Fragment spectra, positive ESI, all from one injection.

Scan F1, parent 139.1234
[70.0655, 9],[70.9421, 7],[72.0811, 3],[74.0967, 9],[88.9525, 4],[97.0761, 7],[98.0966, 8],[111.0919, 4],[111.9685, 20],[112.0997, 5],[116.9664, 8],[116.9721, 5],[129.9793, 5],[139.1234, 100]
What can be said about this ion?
Tentative composition C8H15N2+. This spectrum alone may not be enough to confirm it. Retention 3 s.

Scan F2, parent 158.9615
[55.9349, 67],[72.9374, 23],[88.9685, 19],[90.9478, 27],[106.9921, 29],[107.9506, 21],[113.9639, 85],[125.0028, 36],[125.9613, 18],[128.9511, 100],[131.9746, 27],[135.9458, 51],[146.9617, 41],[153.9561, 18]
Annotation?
Likely inorganic or metal-containing ion. Retention 3 s.

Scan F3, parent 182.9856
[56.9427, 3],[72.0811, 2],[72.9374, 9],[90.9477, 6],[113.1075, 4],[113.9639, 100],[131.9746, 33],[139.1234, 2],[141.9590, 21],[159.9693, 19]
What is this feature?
Likely inorganic or metal-containing ion. Retention 4 s.

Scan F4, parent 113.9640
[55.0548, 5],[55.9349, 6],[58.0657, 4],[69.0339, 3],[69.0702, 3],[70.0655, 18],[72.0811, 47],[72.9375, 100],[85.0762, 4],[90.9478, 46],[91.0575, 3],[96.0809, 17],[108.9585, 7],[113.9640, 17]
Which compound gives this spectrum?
Probably not a sample metabolite as such: iron adduct ion, FeC2H4NO+. A better scan would help confirm this. Retention 4 s.

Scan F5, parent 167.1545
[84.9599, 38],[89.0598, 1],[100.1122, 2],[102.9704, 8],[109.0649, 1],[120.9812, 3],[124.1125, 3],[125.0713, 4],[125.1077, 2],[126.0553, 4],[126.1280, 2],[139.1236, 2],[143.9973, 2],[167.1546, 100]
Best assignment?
Tentative composition C10H19N2+. This spectrum alone may not be enough to confirm it. Retention 4 s.

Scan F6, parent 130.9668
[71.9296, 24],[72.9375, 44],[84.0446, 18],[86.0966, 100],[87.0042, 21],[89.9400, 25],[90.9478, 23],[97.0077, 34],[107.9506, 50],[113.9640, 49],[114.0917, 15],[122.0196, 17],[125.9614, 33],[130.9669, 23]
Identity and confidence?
Probably not a sample metabolite as such: iron adduct ion, FeC2H5NO2+. Retention 5 s.

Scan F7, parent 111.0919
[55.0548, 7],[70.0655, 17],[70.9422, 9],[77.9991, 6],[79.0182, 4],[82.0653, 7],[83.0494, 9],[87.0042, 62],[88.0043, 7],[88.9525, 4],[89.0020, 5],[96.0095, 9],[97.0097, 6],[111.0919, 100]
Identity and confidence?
Tentative composition C6H11N2+. This spectrum alone may not be enough to confirm it. Retention 5 s.

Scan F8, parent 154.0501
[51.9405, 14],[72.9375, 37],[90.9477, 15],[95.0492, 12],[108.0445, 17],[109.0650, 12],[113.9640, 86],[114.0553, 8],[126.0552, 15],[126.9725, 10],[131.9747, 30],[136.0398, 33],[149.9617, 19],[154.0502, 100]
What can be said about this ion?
Ion C7H8NO3+, likely [M+H]+ of C7H7NO3; structure open. Retention 6 s.

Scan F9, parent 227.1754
[80.9482, 5],[83.0858, 6] <C6H11+>,[90.9767, 41],[100.1122, 100] <C6H14N+>,[101.1157, 8],[121.0654, 4],[121.1018, 4],[123.9109, 4],[128.9513, 9],[163.9404, 18],[181.9509, 5],[209.1654, 27] <C12H21N2O+ (H2O lost)>,[210.1688, 4],[227.1757, 39] <precursor>
What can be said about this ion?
Tentative composition C12H23N2O2+. Retention 6 s.
Ranked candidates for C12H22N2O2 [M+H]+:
24% 1,8-diazacyclotetradecane-2,7-dione, O=C1CCCCC(=O)NCCCCCCN1
76% none of these

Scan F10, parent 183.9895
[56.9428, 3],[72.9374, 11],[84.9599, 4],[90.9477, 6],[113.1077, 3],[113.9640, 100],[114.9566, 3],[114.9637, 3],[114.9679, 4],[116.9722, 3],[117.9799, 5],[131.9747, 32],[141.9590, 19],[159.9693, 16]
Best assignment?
Likely inorganic or metal-containing ion. Retention 8 s.

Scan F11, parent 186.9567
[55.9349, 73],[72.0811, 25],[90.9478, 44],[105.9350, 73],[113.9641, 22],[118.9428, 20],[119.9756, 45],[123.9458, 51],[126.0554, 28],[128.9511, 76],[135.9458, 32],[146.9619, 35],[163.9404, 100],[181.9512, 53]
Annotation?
Likely inorganic or metal-containing ion. Retention 10 s.

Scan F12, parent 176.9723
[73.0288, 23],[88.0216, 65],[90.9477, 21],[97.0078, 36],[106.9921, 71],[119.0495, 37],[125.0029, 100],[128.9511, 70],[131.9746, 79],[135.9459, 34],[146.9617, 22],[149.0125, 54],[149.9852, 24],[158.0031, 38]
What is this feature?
Likely inorganic or metal-containing ion. A better scan would help confirm this. Retention 15 s.

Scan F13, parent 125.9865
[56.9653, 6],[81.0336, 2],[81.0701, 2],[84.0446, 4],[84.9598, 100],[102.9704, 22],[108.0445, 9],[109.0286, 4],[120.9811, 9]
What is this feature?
Probably not a sample metabolite as such: calcium adduct ion, CaC3H4NO2+. Retention 15 s.

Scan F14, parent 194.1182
[58.0656, 12] <C3H8N+>,[73.0287, 7] <C3H5O2+>,[89.0598, 49],[107.0856, 5] <C8H11+ (C3H5NO2 lost)>,[133.0863, 12],[135.0444, 43] <C8H7O2+ (C3H9N lost)>,[136.0479, 5],[142.9786, 7],[144.9978, 6],[149.0601, 11] <C9H9O2+ (C2H7N lost)>,[149.9616, 8],[170.9733, 11],[172.9780, 5],[194.1181, 100] <precursor>
What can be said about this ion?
Tentative composition C11H16NO2+. Retention 15 s.
Ranked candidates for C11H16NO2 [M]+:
32% (3-carboxyphenyl)methyl-trimethylazanium, C[N+](C)(C)Cc1cccc(C(=O)O)c1
5% (4-carboxyphenyl)methyl-trimethylazanium, C[N+](C)(C)Cc1ccc(C(=O)O)cc1
63% none of these

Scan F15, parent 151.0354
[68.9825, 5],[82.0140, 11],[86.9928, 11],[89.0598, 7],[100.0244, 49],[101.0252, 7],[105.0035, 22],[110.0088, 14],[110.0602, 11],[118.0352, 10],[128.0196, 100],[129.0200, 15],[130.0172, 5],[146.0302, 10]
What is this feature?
Probably not a sample metabolite as such: magnesium adduct ion, MgC5H7N2O2+. Retention 16 s.

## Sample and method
MS platform: Q Exactive
Sample: run type: blank
Data set: IBD Stool Samples Metabolomics
Accession: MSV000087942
